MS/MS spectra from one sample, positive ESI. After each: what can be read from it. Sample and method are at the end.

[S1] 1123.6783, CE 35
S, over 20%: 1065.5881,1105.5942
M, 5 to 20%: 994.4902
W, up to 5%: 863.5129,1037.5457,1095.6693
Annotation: Ion formula probably C60H92N8NaO11+. A better scan would help confirm this. Some main peaks are unassigned, so the spectrum may be mixed. Retention time: 36.3 min.

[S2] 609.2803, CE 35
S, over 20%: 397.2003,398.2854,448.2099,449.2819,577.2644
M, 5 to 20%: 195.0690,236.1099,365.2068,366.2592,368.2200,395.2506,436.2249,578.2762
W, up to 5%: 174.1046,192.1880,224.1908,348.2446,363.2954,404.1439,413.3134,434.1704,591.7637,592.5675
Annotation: Tentatively Reserpine, COC(=O)C1C2CC3c4[nH]c5cc(OC)ccc5c4CCN3CC2CC(OC(=O)c2cc(OC)c(OC)c(OC)c2)C1OC (C33H40N2O9, [M+H]+). A better scan would help confirm this. (p = 0.52). Retention time: 36.4 min.
Annotated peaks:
365.2068 C19H29N2O5+
368.2200 C23H30NO3+
398.2854 C29H36N+
436.2249 C30H30NO2+
448.2099 C27H30NO5+
449.2819 C28H37N2O3+
Candidates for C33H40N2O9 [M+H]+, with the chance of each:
Reserpine, COC(=O)C1C2CC3c4[nH]c5cc(OC)ccc5c4CCN3CC2CC(OC(=O)c2cc(OC)c(OC)c(OC)c2)C1OC, p=0.52
Methoserpidine, COC(=O)C1C2CC3c4[nH]c5ccc(OC)cc5c4CCN3CC2CC(OC(=O)c2cc(OC)c(OC)c(OC)c2)C1OC, p=0.26
none of these, p=0.22

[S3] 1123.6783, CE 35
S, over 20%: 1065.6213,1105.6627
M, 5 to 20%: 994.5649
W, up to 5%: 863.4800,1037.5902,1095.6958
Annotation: Likely formula C60H92N8O11 ([M+Na]+, ion C60H92N8NaO11+). A better scan would help confirm this. (p = 0.80). Retention time: 36.4 min.
Annotated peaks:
1037.5902 C56H82N6NaO11+
1065.6213 C58H86N6NaO11+
1105.6627 C60H90N8NaO10+
Candidates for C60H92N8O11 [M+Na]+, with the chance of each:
Aureobasidin A, CCC(C)C1NC(=O)C2CCCN2C(=O)C(Cc2ccccc2)N(C)C(=O)C(Cc2ccccc2)NC(=O)C(C(C)C)N(C)C(=O)C(C(C)CC)OC(=O)C(C(C)(C)O)N(C)C(=O)C(CC(C)C)NC(=O)C(C(C)C)N(C)C1=O, p=0.26
none of these, p=0.74

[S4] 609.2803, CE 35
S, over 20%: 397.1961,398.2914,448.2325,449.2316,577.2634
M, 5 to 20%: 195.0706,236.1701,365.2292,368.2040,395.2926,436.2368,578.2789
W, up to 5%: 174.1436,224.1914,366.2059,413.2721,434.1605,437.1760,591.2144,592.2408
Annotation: Tentatively Reserpine, COC(=O)C1C2CC3c4[nH]c5cc(OC)ccc5c4CCN3CC2CC(OC(=O)c2cc(OC)c(OC)c(OC)c2)C1OC (C33H40N2O9, [M+H]+). A better scan would help confirm this. (p = 0.52). Retention time: 36.4 min.
Annotated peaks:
448.2325 C24H34NO7+
Candidates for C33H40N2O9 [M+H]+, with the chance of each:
Reserpine, COC(=O)C1C2CC3c4[nH]c5cc(OC)ccc5c4CCN3CC2CC(OC(=O)c2cc(OC)c(OC)c(OC)c2)C1OC, p=0.52
Methoserpidine, COC(=O)C1C2CC3c4[nH]c5ccc(OC)cc5c4CCN3CC2CC(OC(=O)c2cc(OC)c(OC)c(OC)c2)C1OC, p=0.26
none of these, p=0.22

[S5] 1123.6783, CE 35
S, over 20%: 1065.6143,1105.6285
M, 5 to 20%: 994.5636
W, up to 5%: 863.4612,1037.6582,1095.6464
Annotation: Likely formula C60H92N8O11 ([M+Na]+, ion C60H92N8NaO11+). A better scan would help confirm this. (p = 0.78). Retention time: 36.4 min.
Candidates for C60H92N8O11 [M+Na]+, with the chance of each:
Aureobasidin A, CCC(C)C1NC(=O)C2CCCN2C(=O)C(Cc2ccccc2)N(C)C(=O)C(Cc2ccccc2)NC(=O)C(C(C)C)N(C)C(=O)C(C(C)CC)OC(=O)C(C(C)(C)O)N(C)C(=O)C(CC(C)C)NC(=O)C(C(C)C)N(C)C1=O, p=0.26
none of these, p=0.74

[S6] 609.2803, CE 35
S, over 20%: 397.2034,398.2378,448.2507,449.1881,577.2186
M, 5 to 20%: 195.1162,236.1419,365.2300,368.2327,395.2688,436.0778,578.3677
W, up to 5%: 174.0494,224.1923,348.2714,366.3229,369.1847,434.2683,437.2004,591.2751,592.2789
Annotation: Tentatively Reserpine, COC(=O)C1C2CC3c4[nH]c5cc(OC)ccc5c4CCN3CC2CC(OC(=O)c2cc(OC)c(OC)c(OC)c2)C1OC (C33H40N2O9, [M+H]+). A better scan would help confirm this. (p = 0.52). Retention time: 36.4 min.
Annotated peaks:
195.1162 C15H15+
236.1419 C17H18N+
395.2688 C25H35N2O2+
449.1881 C22H29N2O8+
Candidates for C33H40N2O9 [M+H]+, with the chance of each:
Reserpine, COC(=O)C1C2CC3c4[nH]c5cc(OC)ccc5c4CCN3CC2CC(OC(=O)c2cc(OC)c(OC)c(OC)c2)C1OC, p=0.52
Methoserpidine, COC(=O)C1C2CC3c4[nH]c5ccc(OC)cc5c4CCN3CC2CC(OC(=O)c2cc(OC)c(OC)c(OC)c2)C1OC, p=0.26
none of these, p=0.22

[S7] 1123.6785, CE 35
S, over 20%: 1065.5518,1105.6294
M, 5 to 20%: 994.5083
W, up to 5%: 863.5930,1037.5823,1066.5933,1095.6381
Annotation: Ion formula probably C60H92N8NaO11+. A better scan would help confirm this. Some main peaks are unassigned, so the spectrum may be mixed. Retention time: 36.4 min.

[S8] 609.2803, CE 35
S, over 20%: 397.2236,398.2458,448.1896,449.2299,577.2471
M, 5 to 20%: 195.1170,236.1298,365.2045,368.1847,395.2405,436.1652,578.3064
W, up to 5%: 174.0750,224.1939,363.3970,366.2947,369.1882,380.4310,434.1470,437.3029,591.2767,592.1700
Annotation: Tentatively Reserpine, COC(=O)C1C2CC3c4[nH]c5cc(OC)ccc5c4CCN3CC2CC(OC(=O)c2cc(OC)c(OC)c(OC)c2)C1OC (C33H40N2O9, [M+H]+). (p = 0.56). Retention time: 36.4 min.
Annotated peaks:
195.1170 C15H15+
236.1298 C13H18NO3+
368.1847 C22H26NO4+
398.2458 C28H32NO+
448.1896 C30H26NO3+
Candidates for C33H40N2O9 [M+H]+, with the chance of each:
Reserpine, COC(=O)C1C2CC3c4[nH]c5cc(OC)ccc5c4CCN3CC2CC(OC(=O)c2cc(OC)c(OC)c(OC)c2)C1OC, p=0.56
Methoserpidine, COC(=O)C1C2CC3c4[nH]c5ccc(OC)cc5c4CCN3CC2CC(OC(=O)c2cc(OC)c(OC)c(OC)c2)C1OC, p=0.32
none of these, p=0.12

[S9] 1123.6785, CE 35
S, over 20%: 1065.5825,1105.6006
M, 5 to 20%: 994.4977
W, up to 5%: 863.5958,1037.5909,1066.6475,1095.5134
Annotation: Ion formula probably C60H92N8NaO11+. A better scan would help confirm this. Some main peaks are unassigned, so the spectrum may be mixed. Retention time: 36.4 min.

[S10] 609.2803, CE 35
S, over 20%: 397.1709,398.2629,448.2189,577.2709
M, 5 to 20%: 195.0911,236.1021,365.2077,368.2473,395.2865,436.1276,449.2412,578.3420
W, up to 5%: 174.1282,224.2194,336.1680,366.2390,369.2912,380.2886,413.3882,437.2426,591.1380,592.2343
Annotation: Tentatively Reserpine, COC(=O)C1C2CC3c4[nH]c5cc(OC)ccc5c4CCN3CC2CC(OC(=O)c2cc(OC)c(OC)c(OC)c2)C1OC (C33H40N2O9, [M+H]+). A better scan would help confirm this. (p = 0.57). Retention time: 36.5 min.
Annotated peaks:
195.0911 C13H11N2+
449.2412 C27H33N2O4+
Candidates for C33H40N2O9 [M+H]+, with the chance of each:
Reserpine, COC(=O)C1C2CC3c4[nH]c5cc(OC)ccc5c4CCN3CC2CC(OC(=O)c2cc(OC)c(OC)c(OC)c2)C1OC, p=0.57
Methoserpidine, COC(=O)C1C2CC3c4[nH]c5ccc(OC)cc5c4CCN3CC2CC(OC(=O)c2cc(OC)c(OC)c(OC)c2)C1OC, p=0.17
none of these, p=0.26

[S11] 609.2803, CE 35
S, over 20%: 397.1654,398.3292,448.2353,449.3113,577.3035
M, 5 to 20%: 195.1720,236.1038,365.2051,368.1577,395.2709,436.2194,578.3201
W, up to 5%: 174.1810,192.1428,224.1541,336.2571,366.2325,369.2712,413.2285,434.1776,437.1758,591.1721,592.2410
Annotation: Tentatively Reserpine, COC(=O)C1C2CC3c4[nH]c5cc(OC)ccc5c4CCN3CC2CC(OC(=O)c2cc(OC)c(OC)c(OC)c2)C1OC (C33H40N2O9, [M+H]+). A better scan would help confirm this. (p = 0.57). Retention time: 36.5 min.
Annotated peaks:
365.2051 C19H29N2O5+
397.1654 C23H25O6+
448.2353 C24H34NO7+
Candidates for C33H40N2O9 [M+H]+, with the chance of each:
Reserpine, COC(=O)C1C2CC3c4[nH]c5cc(OC)ccc5c4CCN3CC2CC(OC(=O)c2cc(OC)c(OC)c(OC)c2)C1OC, p=0.57
Methoserpidine, COC(=O)C1C2CC3c4[nH]c5ccc(OC)cc5c4CCN3CC2CC(OC(=O)c2cc(OC)c(OC)c(OC)c2)C1OC, p=0.17
none of these, p=0.26

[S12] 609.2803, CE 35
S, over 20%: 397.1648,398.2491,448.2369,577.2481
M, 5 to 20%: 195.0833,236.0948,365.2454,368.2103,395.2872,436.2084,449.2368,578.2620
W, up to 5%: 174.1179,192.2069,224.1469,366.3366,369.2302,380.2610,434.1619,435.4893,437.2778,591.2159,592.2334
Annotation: Tentatively Reserpine, COC(=O)C1C2CC3c4[nH]c5cc(OC)ccc5c4CCN3CC2CC(OC(=O)c2cc(OC)c(OC)c(OC)c2)C1OC (C33H40N2O9, [M+H]+). A better scan would help confirm this. (p = 0.58). Retention time: 36.5 min.
Annotated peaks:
397.1648 C23H25O6+
398.2491 C28H32NO+
Candidates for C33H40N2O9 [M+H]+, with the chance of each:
Reserpine, COC(=O)C1C2CC3c4[nH]c5cc(OC)ccc5c4CCN3CC2CC(OC(=O)c2cc(OC)c(OC)c(OC)c2)C1OC, p=0.58
Methoserpidine, COC(=O)C1C2CC3c4[nH]c5ccc(OC)cc5c4CCN3CC2CC(OC(=O)c2cc(OC)c(OC)c(OC)c2)C1OC, p=0.15
none of these, p=0.27

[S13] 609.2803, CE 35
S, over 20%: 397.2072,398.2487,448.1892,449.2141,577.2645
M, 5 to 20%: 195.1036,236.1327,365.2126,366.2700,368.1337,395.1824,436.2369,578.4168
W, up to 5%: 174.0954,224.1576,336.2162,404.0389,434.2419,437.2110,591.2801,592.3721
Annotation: Tentatively Reserpine, COC(=O)C1C2CC3c4[nH]c5cc(OC)ccc5c4CCN3CC2CC(OC(=O)c2cc(OC)c(OC)c(OC)c2)C1OC (C33H40N2O9, [M+H]+). A better scan would help confirm this. (p = 0.51). Retention time: 36.5 min.
Annotated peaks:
365.2126 C24H29O3+
368.1337 C17H22NO8+
398.2487 C28H32NO+
448.1892 C30H26NO3+
Candidates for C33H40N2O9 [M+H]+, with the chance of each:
Reserpine, COC(=O)C1C2CC3c4[nH]c5cc(OC)ccc5c4CCN3CC2CC(OC(=O)c2cc(OC)c(OC)c(OC)c2)C1OC, p=0.51
Methoserpidine, COC(=O)C1C2CC3c4[nH]c5ccc(OC)cc5c4CCN3CC2CC(OC(=O)c2cc(OC)c(OC)c(OC)c2)C1OC, p=0.14
none of these, p=0.35

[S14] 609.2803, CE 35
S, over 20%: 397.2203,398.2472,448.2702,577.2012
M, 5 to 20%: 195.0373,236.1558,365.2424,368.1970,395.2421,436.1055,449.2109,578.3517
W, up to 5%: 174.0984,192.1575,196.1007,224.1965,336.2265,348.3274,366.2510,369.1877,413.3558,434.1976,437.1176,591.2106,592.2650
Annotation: Tentatively Reserpine, COC(=O)C1C2CC3c4[nH]c5cc(OC)ccc5c4CCN3CC2CC(OC(=O)c2cc(OC)c(OC)c(OC)c2)C1OC (C33H40N2O9, [M+H]+). A better scan would help confirm this. (p = 0.58). Retention time: 36.6 min.
Annotated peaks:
365.2424 C20H33N2O4+
398.2472 C28H32NO+
436.1055 C23H18NO8+
Candidates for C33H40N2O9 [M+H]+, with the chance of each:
Reserpine, COC(=O)C1C2CC3c4[nH]c5cc(OC)ccc5c4CCN3CC2CC(OC(=O)c2cc(OC)c(OC)c(OC)c2)C1OC, p=0.58
Methoserpidine, COC(=O)C1C2CC3c4[nH]c5ccc(OC)cc5c4CCN3CC2CC(OC(=O)c2cc(OC)c(OC)c(OC)c2)C1OC, p=0.05
none of these, p=0.37

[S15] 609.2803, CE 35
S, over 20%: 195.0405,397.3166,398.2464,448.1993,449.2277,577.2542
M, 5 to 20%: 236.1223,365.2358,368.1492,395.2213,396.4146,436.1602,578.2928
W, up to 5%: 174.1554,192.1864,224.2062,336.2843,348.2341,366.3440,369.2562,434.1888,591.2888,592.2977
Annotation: Tentatively Reserpine, COC(=O)C1C2CC3c4[nH]c5cc(OC)ccc5c4CCN3CC2CC(OC(=O)c2cc(OC)c(OC)c(OC)c2)C1OC (C33H40N2O9, [M+H]+). (p = 0.62). Retention time: 36.6 min.
Annotated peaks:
195.0405 C8H7N2O4+
368.1492 C21H22NO5+
398.2464 C28H32NO+
436.1602 C21H26NO9+
449.2277 C23H33N2O7+
577.2542 C32H37N2O8+
Candidates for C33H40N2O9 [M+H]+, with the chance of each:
Reserpine, COC(=O)C1C2CC3c4[nH]c5cc(OC)ccc5c4CCN3CC2CC(OC(=O)c2cc(OC)c(OC)c(OC)c2)C1OC, p=0.62
Methoserpidine, COC(=O)C1C2CC3c4[nH]c5ccc(OC)cc5c4CCN3CC2CC(OC(=O)c2cc(OC)c(OC)c(OC)c2)C1OC, p=0.07
none of these, p=0.31

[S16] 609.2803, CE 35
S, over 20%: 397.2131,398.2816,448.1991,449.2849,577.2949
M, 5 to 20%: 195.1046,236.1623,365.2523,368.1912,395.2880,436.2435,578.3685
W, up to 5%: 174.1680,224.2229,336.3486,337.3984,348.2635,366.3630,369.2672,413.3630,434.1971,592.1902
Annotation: Tentatively Reserpine, COC(=O)C1C2CC3c4[nH]c5cc(OC)ccc5c4CCN3CC2CC(OC(=O)c2cc(OC)c(OC)c(OC)c2)C1OC (C33H40N2O9, [M+H]+). (p = 0.56). Retention time: 36.6 min.
Annotated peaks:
368.1912 C15H30NO9+
Candidates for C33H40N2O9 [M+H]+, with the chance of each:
Reserpine, COC(=O)C1C2CC3c4[nH]c5cc(OC)ccc5c4CCN3CC2CC(OC(=O)c2cc(OC)c(OC)c(OC)c2)C1OC, p=0.56
none of these, p=0.44

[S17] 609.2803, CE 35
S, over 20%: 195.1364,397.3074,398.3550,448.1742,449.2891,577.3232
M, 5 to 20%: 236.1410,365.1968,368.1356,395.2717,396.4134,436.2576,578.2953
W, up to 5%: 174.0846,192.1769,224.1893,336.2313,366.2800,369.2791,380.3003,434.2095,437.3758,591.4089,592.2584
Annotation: Ion formula probably C33H41N2O9+. A better scan would help confirm this. (p = 0.82). Retention time: 36.6 min.
Annotated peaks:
195.1364 C12H19O2+
365.1968 C20H29O6+
366.2800 C25H36NO+
368.1356 C17H22NO8+
448.1742 C26H26NO6+

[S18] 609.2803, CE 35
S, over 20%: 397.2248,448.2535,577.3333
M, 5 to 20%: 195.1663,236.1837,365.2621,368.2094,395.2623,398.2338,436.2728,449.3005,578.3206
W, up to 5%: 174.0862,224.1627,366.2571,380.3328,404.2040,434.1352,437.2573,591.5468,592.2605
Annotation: Ion formula probably C33H41N2O9+. A better scan would help confirm this. Retention time: 36.7 min.

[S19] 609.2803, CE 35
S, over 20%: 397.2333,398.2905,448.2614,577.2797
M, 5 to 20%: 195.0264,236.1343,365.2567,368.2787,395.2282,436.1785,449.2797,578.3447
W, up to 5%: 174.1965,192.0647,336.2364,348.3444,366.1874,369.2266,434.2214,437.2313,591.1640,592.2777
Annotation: Likely formula C33H40N2O9 ([M+H]+, ion C33H41N2O9+). A better scan would help confirm this. (p = 0.73). Retention time: 36.7 min.
Annotated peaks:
195.0264 C4H7N2O7+
366.1874 C26H24NO+
397.2333 C20H33N2O6+
436.1785 C25H26NO6+
448.2614 C32H34NO+
449.2797 C28H37N2O3+
Candidates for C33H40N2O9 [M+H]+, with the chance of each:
Reserpine, COC(=O)C1C2CC3c4[nH]c5cc(OC)ccc5c4CCN3CC2CC(OC(=O)c2cc(OC)c(OC)c(OC)c2)C1OC, p=0.30
Methoserpidine, COC(=O)C1C2CC3c4[nH]c5ccc(OC)cc5c4CCN3CC2CC(OC(=O)c2cc(OC)c(OC)c(OC)c2)C1OC, p=0.13
none of these, p=0.57

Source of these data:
Source given for the study: Cucurbita maxima
Acquired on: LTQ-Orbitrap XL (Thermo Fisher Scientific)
Run details: isolate: KDRI2022_SE67_CM0001; treatment: raw; organism: Cucurbita maxima; tissue: fruit
Data set: LC-MS analysis of boiled squash
